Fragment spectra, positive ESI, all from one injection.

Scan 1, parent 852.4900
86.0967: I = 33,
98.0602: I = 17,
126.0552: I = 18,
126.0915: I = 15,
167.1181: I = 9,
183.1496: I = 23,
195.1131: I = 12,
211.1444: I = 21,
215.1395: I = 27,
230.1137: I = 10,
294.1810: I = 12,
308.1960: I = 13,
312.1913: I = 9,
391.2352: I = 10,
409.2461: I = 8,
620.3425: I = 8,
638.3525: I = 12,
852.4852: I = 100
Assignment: Fragments with one fitting formula: 86.0967 C5H12N+. Commonly read as 86.0967 (leucine or isoleucine immonium), though other structures fit. Retention time: 154 s.

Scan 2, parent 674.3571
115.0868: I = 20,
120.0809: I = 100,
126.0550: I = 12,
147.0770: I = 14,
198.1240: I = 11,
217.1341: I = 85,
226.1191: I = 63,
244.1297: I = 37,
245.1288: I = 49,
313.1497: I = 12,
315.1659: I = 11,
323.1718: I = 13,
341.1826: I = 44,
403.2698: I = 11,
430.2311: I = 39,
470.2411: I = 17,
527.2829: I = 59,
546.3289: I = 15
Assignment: Tentatively CC(C)C(NC(=O)C(CO)NC(=O)C(CCC(N)=O)NC(=O)C1CCCN1C(=O)C1CCCN1C(=O)C(N)Cc1ccccc1)C(=O)O or a related isomer (C32H47N7O9, [M+H]+). Likely class: Polypeptides. This scan alone may not settle the call. Estimated probability 0.68. Retention time: 135 s.
Chance of each structure for C32H47N7O9 [M+H]+: 0.68 CC(C)C(NC(=O)C(CO)NC(=O)C(CCC(N)=O)NC(=O)C1CCCN1C(=O)C1CCCN1C(=O)C(N)Cc1ccccc1)C(=O)O | 0.32 other
Peaks: 115.0868 = C5H11N2O+ | 120.0809 = C8H10N+ | 126.0550 = C6H8NO2+ | 147.0770 = C5H11N2O3+ | 198.1240 = C9H16N3O2+ | 217.1341 = C13H17N2O+ | 226.1191 = C10H16N3O3+ | 245.1288 = C14H17N2O2+

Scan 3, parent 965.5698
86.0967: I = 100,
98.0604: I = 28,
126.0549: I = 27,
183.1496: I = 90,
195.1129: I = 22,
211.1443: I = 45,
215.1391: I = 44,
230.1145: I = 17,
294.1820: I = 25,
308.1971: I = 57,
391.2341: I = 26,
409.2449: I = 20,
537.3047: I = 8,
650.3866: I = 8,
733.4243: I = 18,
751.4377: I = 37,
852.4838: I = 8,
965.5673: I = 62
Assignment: Best ion formula, uncertain: C45H77N10O13+. Estimated probability 0.51. Retention time: 150 s.
Peaks: 86.0967 = C5H12N+ | 98.0604 = C5H8NO+ | 126.0549 = C6H8NO2+ | 183.1496 = C10H19N2O+ | 195.1129 = C10H15N2O2+ | 211.1443 = C11H19N2O2+ | 215.1391 = C10H19N2O3+ | 294.1820 = C15H24N3O3+ | 965.5673 = precursor

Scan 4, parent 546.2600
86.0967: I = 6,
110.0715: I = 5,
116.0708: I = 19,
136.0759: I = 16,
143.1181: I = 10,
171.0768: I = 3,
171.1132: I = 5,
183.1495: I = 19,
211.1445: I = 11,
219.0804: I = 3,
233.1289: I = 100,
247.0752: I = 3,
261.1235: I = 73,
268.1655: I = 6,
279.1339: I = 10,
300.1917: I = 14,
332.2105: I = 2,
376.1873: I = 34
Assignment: C23H40N5O8S+; most likely C23H39N5O8S as [M+H]+. No structure assigned. Likely class: Polypeptides. This scan alone may not settle the call. Estimated probability 0.89. Retention time: 126 s.
Chance of each structure for C23H39N5O8S [M+H]+: 0.09 CSCCC(NC(=O)C1CCCN1C(=O)C(N)CCC(=O)O)C(=O)NC(CC(C)C)C(=O)NCC(=O)O (in silico) | 0.03 CCC(C)C(NC(=O)C(CCSC)NC(=O)C1CCCN1C(=O)C(N)CCC(=O)O)C(=O)NCC(=O)O (in silico) | 0.88 other
Peaks: 86.0967 = C5H12N+ | 110.0715 = C5H8N3+ | 116.0708 = C5H10NO2+ | 136.0759 = C8H10NO+ | 143.1181 = C7H15N2O+ | 171.1132 = C8H15N2O2+ | 183.1495 = C10H19N2O+ | 211.1445 = C11H19N2O2+ | 233.1289 = C13H17N2O2+ | 261.1235 = C14H17N2O3+ | 268.1655 = C13H22N3O3+ | 279.1339 = C14H19N2O4+ | 300.1917 = C14H26N3O4+

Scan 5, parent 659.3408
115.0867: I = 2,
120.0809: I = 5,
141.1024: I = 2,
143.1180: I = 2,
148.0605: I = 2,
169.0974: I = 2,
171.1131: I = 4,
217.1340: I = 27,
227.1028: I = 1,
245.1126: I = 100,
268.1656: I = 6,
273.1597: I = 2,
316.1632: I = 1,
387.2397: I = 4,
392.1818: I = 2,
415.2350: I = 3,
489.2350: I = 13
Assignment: [M+H]+ of C32H46N6O9; probably CC(NC(=O)C(N)C(C)C)C(=O)N1CCCC1C(=O)NC(Cc1ccccc1)C(=O)N1CCCC1C(=O)NC(CCC(=O)O)C(=O)O or a near isomer. Likely class: Carboxylic acids and derivatives. Estimated probability 0.79. Retention time: 139 s.
Chance of each structure for C32H46N6O9 [M+H]+: 0.79 CC(NC(=O)C(N)C(C)C)C(=O)N1CCCC1C(=O)NC(Cc1ccccc1)C(=O)N1CCCC1C(=O)NC(CCC(=O)O)C(=O)O | 0.21 other
Peaks: 120.0809 = C8H10N+ | 171.1131 = C8H15N2O2+ | 217.1340 = C13H17N2O+ | 245.1126 = C10H17N2O5+ | 268.1656 = C13H22N3O3+

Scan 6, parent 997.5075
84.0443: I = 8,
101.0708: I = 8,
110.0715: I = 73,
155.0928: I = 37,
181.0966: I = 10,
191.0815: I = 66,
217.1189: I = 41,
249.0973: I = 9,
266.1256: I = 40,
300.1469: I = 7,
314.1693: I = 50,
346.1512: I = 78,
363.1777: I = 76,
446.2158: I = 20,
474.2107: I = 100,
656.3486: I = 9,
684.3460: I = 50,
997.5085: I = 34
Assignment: Best ion formula, uncertain: C46H69N12O13+. Estimated probability 0.57. Retention time: 128 s.
Peaks: 84.0443 = C4H6NO+ | 101.0708 = C4H9N2O+ | 110.0715 = C5H8N3+ | 155.0928 = C6H11N4O+ | 181.0966 = C9H13N2O2+ | 191.0815 = C10H11N2O2+ | 997.5085 = precursor

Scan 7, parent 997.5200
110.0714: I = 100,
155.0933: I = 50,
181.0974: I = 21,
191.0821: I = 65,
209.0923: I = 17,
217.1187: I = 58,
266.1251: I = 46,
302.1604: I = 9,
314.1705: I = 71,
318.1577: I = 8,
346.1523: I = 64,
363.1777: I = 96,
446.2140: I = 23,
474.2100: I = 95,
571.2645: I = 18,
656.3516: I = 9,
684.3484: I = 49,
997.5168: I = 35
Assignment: Best ion formula, uncertain: C46H69N12O13+. Estimated probability 0.57. Retention time: 133 s.
Peaks: 110.0714 = C5H8N3+ | 155.0933 = C6H11N4O+ | 181.0974 = C9H13N2O2+ | 191.0821 = C10H11N2O2+ | 209.0923 = C10H13N2O3+ | 997.5168 = precursor

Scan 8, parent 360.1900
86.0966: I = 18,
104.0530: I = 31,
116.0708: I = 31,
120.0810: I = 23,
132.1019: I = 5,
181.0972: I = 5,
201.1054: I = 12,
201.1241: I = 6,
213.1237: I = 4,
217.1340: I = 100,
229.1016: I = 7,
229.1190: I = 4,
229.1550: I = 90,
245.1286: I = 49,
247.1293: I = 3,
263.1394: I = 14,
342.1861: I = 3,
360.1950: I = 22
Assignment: [M+H]+ of C19H25N3O4; probably Pro-Phe-Pro, O=C(NC(Cc1ccccc1)C(=O)N1CCCC1C(=O)O)C1CCCN1 or a near isomer. Likely class: Polypeptides. Estimated probability 0.75. Retention time: 133 s.
Chance of each structure for C19H25N3O4 [M+H]+: 0.75 Pro-Phe-Pro, O=C(NC(Cc1ccccc1)C(=O)N1CCCC1C(=O)O)C1CCCN1 | 0.08 Phe-Pro-Pro, NC(Cc1ccccc1)C(=O)N1CCCC1C(=O)N1CCCC1C(=O)O | 0.17 other
Peaks: 86.0966 = C5H12N+ | 116.0708 = C5H10NO2+ | 120.0810 = C8H10N+ | 132.1019 = C6H14NO2+ | 181.0972 = C9H13N2O2+ | 201.1241 = C9H17N2O3+ | 217.1340 = C13H17N2O+ | 229.1016 = C18H13+ | 229.1190 = C10H17N2O4+ | 229.1550 = C11H21N2O3+ | 245.1286 = C14H17N2O2+ | 263.1394 = C14H19N2O3+ (loss of C5H7NO) | 360.1950 = precursor

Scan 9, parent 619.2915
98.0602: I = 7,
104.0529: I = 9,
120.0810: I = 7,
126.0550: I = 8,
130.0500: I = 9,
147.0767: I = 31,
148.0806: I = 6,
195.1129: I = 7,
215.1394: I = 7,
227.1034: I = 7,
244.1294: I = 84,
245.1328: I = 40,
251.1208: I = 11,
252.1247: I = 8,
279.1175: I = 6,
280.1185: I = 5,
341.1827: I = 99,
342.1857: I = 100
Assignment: C29H43N6O7S+; most likely C29H42N6O7S as [M+H]+. No structure assigned. Likely class: Polypeptides. Estimated probability 0.89. Retention time: 136 s.
Chance of each structure for C29H42N6O7S [M+H]+: 0.22 CSCCC(N)C(=O)NC(Cc1ccccc1)C(=O)N1CCCC1C(=O)N1CCCC1C(=O)NC(CCC(N)=O)C(=O)O (in silico) | 0.78 other
Peaks: 98.0602 = C5H8NO+ | 104.0529 = C4H10NS+ | 120.0810 = C8H10N+ | 126.0550 = C6H8NO2+ | 130.0500 = C5H8NO3+ | 147.0767 = C5H11N2O3+ | 195.1129 = C10H15N2O2+ | 215.1394 = C10H19N2O3+ | 244.1294 = C10H18N3O4+ | 251.1208 = C13H19N2OS+

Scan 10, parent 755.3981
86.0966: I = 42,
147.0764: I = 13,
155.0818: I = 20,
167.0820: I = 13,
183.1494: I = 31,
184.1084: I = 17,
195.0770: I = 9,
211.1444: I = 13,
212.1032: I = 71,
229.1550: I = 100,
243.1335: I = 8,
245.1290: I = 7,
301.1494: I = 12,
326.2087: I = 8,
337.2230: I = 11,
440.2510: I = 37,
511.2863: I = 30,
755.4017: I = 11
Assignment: C33H55N8O12+; most likely C33H54N8O12 as [M+H]+. No structure assigned. This scan alone may not settle the call. Estimated probability 0.80. Retention time: 148 s.
Peaks: 86.0966 = C5H12N+ | 147.0764 = C5H11N2O3+ | 155.0818 = C7H11N2O2+ | 167.0820 = C8H11N2O2+ | 183.1494 = C10H19N2O+ | 184.1084 = C8H14N3O2+ | 195.0770 = C9H11N2O3+ | 211.1444 = C11H19N2O2+ | 212.1032 = C9H14N3O3+ | 229.1550 = C11H21N2O3+ | 245.1290 = C14H17N2O2+ | 755.4017 = precursor

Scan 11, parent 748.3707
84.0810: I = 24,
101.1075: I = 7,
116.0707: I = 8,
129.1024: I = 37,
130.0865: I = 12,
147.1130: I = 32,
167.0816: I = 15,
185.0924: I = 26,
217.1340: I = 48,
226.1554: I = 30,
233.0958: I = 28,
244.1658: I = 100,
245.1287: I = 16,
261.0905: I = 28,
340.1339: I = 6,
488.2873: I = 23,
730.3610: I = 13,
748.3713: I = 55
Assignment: [M+H]+ of C35H53N7O9S; probably CSCCC(NC(=O)C(N)CCC(=O)O)C(=O)N1CCCC1C(=O)NC(Cc1ccccc1)C(=O)N1CCCC1C(=O)NC(CCCCN)C(=O)O or a near isomer. Likely class: Polypeptides. Estimated probability 0.78. Retention time: 129 s.
Chance of each structure for C35H53N7O9S [M+H]+: 0.78 CSCCC(NC(=O)C(N)CCC(=O)O)C(=O)N1CCCC1C(=O)NC(Cc1ccccc1)C(=O)N1CCCC1C(=O)NC(CCCCN)C(=O)O | 0.22 other
Peaks: 84.0810 = C5H10N+ | 101.1075 = C5H13N2+ | 116.0707 = C5H10NO2+ | 129.1024 = C6H13N2O+ | 130.0865 = C6H12NO2+ | 147.1130 = C6H15N2O2+ | 167.0816 = C8H11N2O2+ | 185.0924 = C8H13N2O3+ | 217.1340 = C13H17N2O+ | 226.1554 = C11H20N3O2+ | 244.1658 = C11H22N3O3+ | 245.1287 = C14H17N2O2+ | 730.3610 = C35H52N7O8S+ (loss of H2O) | 748.3713 = precursor

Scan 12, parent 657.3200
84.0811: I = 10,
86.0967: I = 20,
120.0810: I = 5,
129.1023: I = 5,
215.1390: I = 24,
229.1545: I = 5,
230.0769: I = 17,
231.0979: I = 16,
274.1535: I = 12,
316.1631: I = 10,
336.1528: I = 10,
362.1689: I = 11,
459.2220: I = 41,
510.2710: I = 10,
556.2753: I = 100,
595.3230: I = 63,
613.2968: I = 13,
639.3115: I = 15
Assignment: C30H46N6NaO9+; most likely C30H46N6O9 as [M+Na]+. No structure assigned. Estimated probability 0.78. Retention time: 149 s.
Chance of each structure for C30H46N6O9 [M+Na]+: 0.07 CCC(C)C(NC(=O)C1CCCN1C(=O)C1CCC(=O)N1)C(=O)N1CCCC1C(=O)N1CCCC1C(=O)NC(C(=O)O)C(C)O (in silico) | 0.05 CC(C)CC(NC(=O)C1CCCN1C(=O)C1CCC(=O)N1)C(=O)N1CCCC1C(=O)N1CCCC1C(=O)NC(C(=O)O)C(C)O (in silico) | 0.88 other
Peaks: 84.0811 = C5H10N+ | 86.0967 = C5H12N+ | 120.0810 = C8H10N+ | 129.1023 = C6H13N2O+ | 215.1390 = C10H19N2O3+ | 595.3230 = C29H44N6NaO6+ (loss of CH2O3) | 639.3115 = C30H44N6NaO8+ (loss of H2O)

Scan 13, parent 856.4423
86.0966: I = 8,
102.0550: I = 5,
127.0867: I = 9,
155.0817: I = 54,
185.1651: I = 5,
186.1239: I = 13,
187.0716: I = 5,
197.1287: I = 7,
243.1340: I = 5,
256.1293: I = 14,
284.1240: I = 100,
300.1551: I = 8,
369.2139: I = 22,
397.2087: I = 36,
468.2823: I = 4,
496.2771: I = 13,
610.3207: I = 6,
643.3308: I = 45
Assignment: C37H62N9O14+; most likely C37H61N9O14 as [M+H]+. No structure assigned. Likely class: Carboxylic acids and derivatives. Estimated probability 0.81. Retention time: 128 s.
Peaks: 86.0966 = C5H12N+ | 102.0550 = C4H8NO2+ | 127.0867 = C6H11N2O+ | 155.0817 = C7H11N2O2+ | 185.1651 = C10H21N2O+ | 186.1239 = C8H16N3O2+ | 197.1287 = C10H17N2O2+

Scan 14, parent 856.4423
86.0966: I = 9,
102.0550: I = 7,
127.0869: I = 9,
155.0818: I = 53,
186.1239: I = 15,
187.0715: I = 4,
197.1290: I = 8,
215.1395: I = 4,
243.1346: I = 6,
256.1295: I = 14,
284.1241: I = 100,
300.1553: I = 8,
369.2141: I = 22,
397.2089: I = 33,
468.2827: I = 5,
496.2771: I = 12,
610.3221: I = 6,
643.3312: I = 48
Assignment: C37H62N9O14+; most likely C37H61N9O14 as [M+H]+. No structure assigned. Likely class: Carboxylic acids and derivatives. Estimated probability 0.81. Retention time: 134 s.
Peaks: 86.0966 = C5H12N+ | 102.0550 = C4H8NO2+ | 127.0869 = C6H11N2O+ | 155.0818 = C7H11N2O2+ | 186.1239 = C8H16N3O2+ | 197.1290 = C10H17N2O2+ | 215.1395 = C10H19N2O3+

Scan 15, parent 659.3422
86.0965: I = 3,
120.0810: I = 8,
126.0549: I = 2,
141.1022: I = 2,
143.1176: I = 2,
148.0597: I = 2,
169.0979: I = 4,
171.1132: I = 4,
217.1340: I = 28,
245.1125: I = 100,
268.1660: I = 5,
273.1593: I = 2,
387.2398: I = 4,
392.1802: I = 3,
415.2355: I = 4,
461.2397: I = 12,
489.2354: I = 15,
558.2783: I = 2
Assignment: [M+H]+ of C32H46N6O9; probably CC(NC(=O)C(N)C(C)C)C(=O)N1CCCC1C(=O)NC(Cc1ccccc1)C(=O)N1CCCC1C(=O)NC(CCC(=O)O)C(=O)O or a near isomer. Likely class: Carboxylic acids and derivatives. Estimated probability 0.78. Retention time: 145 s.
Chance of each structure for C32H46N6O9 [M+H]+: 0.78 CC(NC(=O)C(N)C(C)C)C(=O)N1CCCC1C(=O)NC(Cc1ccccc1)C(=O)N1CCCC1C(=O)NC(CCC(=O)O)C(=O)O | 0.22 other
Peaks: 120.0810 = C8H10N+ | 217.1340 = C13H17N2O+ | 245.1125 = C10H17N2O5+ | 268.1660 = C13H22N3O3+

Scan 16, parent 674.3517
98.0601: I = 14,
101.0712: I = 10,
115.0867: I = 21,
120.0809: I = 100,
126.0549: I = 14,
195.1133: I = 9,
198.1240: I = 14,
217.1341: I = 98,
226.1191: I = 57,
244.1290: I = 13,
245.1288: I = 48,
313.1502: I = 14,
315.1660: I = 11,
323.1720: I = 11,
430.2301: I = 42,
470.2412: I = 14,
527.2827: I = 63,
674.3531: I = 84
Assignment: [M+H]+ of C32H47N7O9; probably CC(C)C(NC(=O)C(CO)NC(=O)C(CCC(N)=O)NC(=O)C1CCCN1C(=O)C1CCCN1C(=O)C(N)Cc1ccccc1)C(=O)O or a near isomer. Likely class: Polypeptides. Estimated probability 0.75. Retention time: 143 s.
Chance of each structure for C32H47N7O9 [M+H]+: 0.75 CC(C)C(NC(=O)C(CO)NC(=O)C(CCC(N)=O)NC(=O)C1CCCN1C(=O)C1CCCN1C(=O)C(N)Cc1ccccc1)C(=O)O | 0.25 other
Peaks: 98.0601 = C5H8NO+ | 101.0712 = C4H9N2O+ | 115.0867 = C5H11N2O+ | 120.0809 = C8H10N+ | 126.0549 = C6H8NO2+ | 195.1133 = C10H15N2O2+ | 198.1240 = C9H16N3O2+ | 217.1341 = C13H17N2O+ | 226.1191 = C10H16N3O3+ | 245.1288 = C14H17N2O2+ | 674.3531 = precursor

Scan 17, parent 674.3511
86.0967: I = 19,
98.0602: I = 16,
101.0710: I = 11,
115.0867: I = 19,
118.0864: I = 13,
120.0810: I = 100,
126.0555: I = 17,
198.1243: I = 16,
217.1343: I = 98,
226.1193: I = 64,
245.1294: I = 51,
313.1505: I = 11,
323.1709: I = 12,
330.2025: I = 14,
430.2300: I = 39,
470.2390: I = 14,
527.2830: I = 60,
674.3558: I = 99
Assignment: [M+H]+ of C32H47N7O9; probably CC(C)C(NC(=O)C(CO)NC(=O)C(CCC(N)=O)NC(=O)C1CCCN1C(=O)C1CCCN1C(=O)C(N)Cc1ccccc1)C(=O)O or a near isomer. Likely class: Polypeptides. Estimated probability 0.74. Retention time: 154 s.
Chance of each structure for C32H47N7O9 [M+H]+: 0.74 CC(C)C(NC(=O)C(CO)NC(=O)C(CCC(N)=O)NC(=O)C1CCCN1C(=O)C1CCCN1C(=O)C(N)Cc1ccccc1)C(=O)O | 0.26 other
Peaks: 86.0967 = C5H12N+ | 98.0602 = C5H8NO+ | 101.0710 = C4H9N2O+ | 115.0867 = C5H11N2O+ | 118.0864 = C5H12NO2+ | 120.0810 = C8H10N+ | 126.0555 = C6H8NO2+ | 198.1243 = C9H16N3O2+ | 217.1343 = C13H17N2O+ | 226.1193 = C10H16N3O3+ | 245.1294 = C14H17N2O2+ | 674.3558 = precursor

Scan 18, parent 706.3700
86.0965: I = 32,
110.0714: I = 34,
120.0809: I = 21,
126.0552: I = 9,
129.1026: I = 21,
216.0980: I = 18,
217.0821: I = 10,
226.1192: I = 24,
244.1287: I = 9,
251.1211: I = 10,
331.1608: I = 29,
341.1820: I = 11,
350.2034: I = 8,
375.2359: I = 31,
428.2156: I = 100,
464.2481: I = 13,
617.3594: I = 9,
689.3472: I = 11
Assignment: C31H53N7NaO10+; most likely C31H53N7O10 as [M+Na]+. No structure assigned. This scan alone may not settle the call. Estimated probability 0.90. Retention time: 142 s.
Peaks: 86.0965 = C5H12N+ | 110.0714 = C5H8N3+ | 120.0809 = C8H10N+ | 126.0552 = C6H8NO2+ | 129.1026 = C6H13N2O+ | 251.1211 = C8H16N6NaO2+ | 617.3594 = C29H50N6NaO7+ (loss of C2H3NO3) | 689.3472 = C31H50N6NaO10+ (loss of NH3)

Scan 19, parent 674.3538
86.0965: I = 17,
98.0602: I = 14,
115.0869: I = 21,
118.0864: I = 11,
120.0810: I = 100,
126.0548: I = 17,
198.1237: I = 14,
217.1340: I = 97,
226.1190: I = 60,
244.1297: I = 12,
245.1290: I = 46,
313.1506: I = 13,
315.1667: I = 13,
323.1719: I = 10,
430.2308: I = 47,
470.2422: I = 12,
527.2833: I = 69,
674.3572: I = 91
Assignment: [M+H]+ of C32H47N7O9; probably CC(C)C(NC(=O)C(CO)NC(=O)C(CCC(N)=O)NC(=O)C1CCCN1C(=O)C1CCCN1C(=O)C(N)Cc1ccccc1)C(=O)O or a near isomer. Likely class: Polypeptides. Estimated probability 0.75. Retention time: 148 s.
Chance of each structure for C32H47N7O9 [M+H]+: 0.75 CC(C)C(NC(=O)C(CO)NC(=O)C(CCC(N)=O)NC(=O)C1CCCN1C(=O)C1CCCN1C(=O)C(N)Cc1ccccc1)C(=O)O | 0.25 other
Peaks: 86.0965 = C5H12N+ | 98.0602 = C5H8NO+ | 115.0869 = C5H11N2O+ | 118.0864 = C5H12NO2+ | 120.0810 = C8H10N+ | 126.0548 = C6H8NO2+ | 198.1237 = C9H16N3O2+ | 217.1340 = C13H17N2O+ | 226.1190 = C10H16N3O3+ | 245.1290 = C14H17N2O2+ | 674.3572 = precursor

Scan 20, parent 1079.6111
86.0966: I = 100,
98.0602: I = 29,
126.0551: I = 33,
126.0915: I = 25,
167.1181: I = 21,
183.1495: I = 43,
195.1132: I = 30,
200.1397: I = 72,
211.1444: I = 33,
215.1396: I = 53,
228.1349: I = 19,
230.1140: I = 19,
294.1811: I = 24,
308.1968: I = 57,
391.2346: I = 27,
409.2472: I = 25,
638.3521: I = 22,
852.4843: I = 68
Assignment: Tentatively CCC(C)C(NC(=O)C(N)CC(N)=O)C(=O)N1CCCC1C(=O)N1CCCC1C(=O)NC(CC(C)C)C(=O)NC(C(=O)NC(CCC(N)=O)C(=O)NC(C(=O)N1CCCC1C(=O)NC(C(=O)O)C(C)C)C(C)O)C(C)O or a related isomer (C49H82N12O15, [M+H]+). Estimated probability 0.51. Retention time: 153 s.
Chance of each structure for C49H82N12O15 [M+H]+: 0.29 CCC(C)C(NC(=O)C(N)CC(N)=O)C(=O)N1CCCC1C(=O)N1CCCC1C(=O)NC(CC(C)C)C(=O)NC(C(=O)NC(CCC(N)=O)C(=O)NC(C(=O)N1CCCC1C(=O)NC(C(=O)O)C(C)C)C(C)O)C(C)O | 0.71 other
Peaks: 86.0966 = C5H12N+ | 98.0602 = C5H8NO+ | 126.0551 = C6H8NO2+ | 126.0915 = C7H12NO+ | 167.1181 = C9H15N2O+ | 183.1495 = C10H19N2O+ | 195.1132 = C10H15N2O2+ | 200.1397 = C9H18N3O2+ | 211.1444 = C11H19N2O2+ | 215.1396 = C10H19N2O3+ | 228.1349 = C10H18N3O3+

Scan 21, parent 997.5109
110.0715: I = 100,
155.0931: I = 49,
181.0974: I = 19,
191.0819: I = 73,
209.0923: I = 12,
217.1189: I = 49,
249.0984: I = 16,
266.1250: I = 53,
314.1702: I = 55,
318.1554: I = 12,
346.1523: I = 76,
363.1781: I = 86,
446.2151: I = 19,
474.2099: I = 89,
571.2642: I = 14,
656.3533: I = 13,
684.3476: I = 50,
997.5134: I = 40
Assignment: Best ion formula, uncertain: C46H69N12O13+. Estimated probability 0.57. Retention time: 135 s.
Peaks: 110.0715 = C5H8N3+ | 155.0931 = C6H11N4O+ | 181.0974 = C9H13N2O2+ | 191.0819 = C10H11N2O2+ | 209.0923 = C10H13N2O3+ | 997.5134 = precursor

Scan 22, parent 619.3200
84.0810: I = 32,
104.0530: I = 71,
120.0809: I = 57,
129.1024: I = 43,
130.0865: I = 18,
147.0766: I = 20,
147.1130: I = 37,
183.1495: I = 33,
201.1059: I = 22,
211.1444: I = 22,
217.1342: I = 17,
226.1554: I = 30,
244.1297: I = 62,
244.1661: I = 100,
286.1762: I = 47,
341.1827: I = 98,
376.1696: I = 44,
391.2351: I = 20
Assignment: Fragments with one fitting formula: 120.0809 C8H10N+, 84.0810 C5H10N+. Commonly read as 120.0809 (phenylalanine immonium), 84.0810 (lysine or pipecolate immonium), though other structures fit. Retention time: 127 s.

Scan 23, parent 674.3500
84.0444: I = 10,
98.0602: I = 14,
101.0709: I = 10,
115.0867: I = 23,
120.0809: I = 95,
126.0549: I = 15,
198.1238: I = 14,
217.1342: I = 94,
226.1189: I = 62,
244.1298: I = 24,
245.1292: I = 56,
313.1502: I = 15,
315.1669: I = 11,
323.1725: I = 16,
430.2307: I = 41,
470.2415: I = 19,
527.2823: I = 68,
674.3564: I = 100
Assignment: [M+H]+ of C32H47N7O9; probably CC(C)C(NC(=O)C(CO)NC(=O)C(CCC(N)=O)NC(=O)C1CCCN1C(=O)C1CCCN1C(=O)C(N)Cc1ccccc1)C(=O)O or a near isomer. Likely class: Polypeptides. Estimated probability 0.74. Retention time: 156 s.
Chance of each structure for C32H47N7O9 [M+H]+: 0.74 CC(C)C(NC(=O)C(CO)NC(=O)C(CCC(N)=O)NC(=O)C1CCCN1C(=O)C1CCCN1C(=O)C(N)Cc1ccccc1)C(=O)O | 0.26 other
Peaks: 84.0444 = C4H6NO+ | 98.0602 = C5H8NO+ | 101.0709 = C4H9N2O+ | 115.0867 = C5H11N2O+ | 120.0809 = C8H10N+ | 126.0549 = C6H8NO2+ | 198.1238 = C9H16N3O2+ | 217.1342 = C13H17N2O+ | 226.1189 = C10H16N3O3+ | 245.1292 = C14H17N2O2+ | 527.2823 = C23H39N6O8+ | 674.3564 = precursor

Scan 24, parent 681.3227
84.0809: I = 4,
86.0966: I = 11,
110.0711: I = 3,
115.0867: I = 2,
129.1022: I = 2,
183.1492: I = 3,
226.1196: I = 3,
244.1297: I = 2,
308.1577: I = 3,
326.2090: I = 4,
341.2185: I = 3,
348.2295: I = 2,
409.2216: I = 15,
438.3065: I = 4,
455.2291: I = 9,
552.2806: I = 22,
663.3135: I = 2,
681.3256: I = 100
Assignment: C32H46N6NaO9+; most likely C32H46N6O9 as [M+Na]+. No structure assigned. This scan alone may not settle the call. Estimated probability 0.74. Retention time: 144 s.
Peaks: 84.0809 = C5H10N+ | 86.0966 = C5H12N+ | 110.0711 = C5H8N3+ | 115.0867 = C5H11N2O+ | 129.1022 = C6H13N2O+ | 183.1492 = C10H19N2O+ | 552.2806 = C27H39N5NaO6+ | 663.3135 = C32H44N6NaO8+ (loss of H2O) | 681.3256 = precursor

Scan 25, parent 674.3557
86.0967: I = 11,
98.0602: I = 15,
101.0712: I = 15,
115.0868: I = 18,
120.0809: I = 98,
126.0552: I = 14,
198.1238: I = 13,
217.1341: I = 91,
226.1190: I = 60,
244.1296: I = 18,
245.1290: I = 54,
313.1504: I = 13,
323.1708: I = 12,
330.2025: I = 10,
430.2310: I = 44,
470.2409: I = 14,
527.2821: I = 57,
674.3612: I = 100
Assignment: Fragments with one fitting formula: 120.0809 C8H10N+, 115.0868 C5H11N2O+, 101.0712 C4H9N2O+, 86.0967 C5H12N+. Commonly read as 120.0809 (phenylalanine immonium), though other structures fit. Retention time: 155 s.

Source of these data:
Source: Bacillus subtilis
Mass spectrometer: Q Exactive
Genotype: srfAA knockout
Strain: NCBI 3610
Material: whole cells
Medium: LB
Study: Bacilus subtilis fungus interaction II
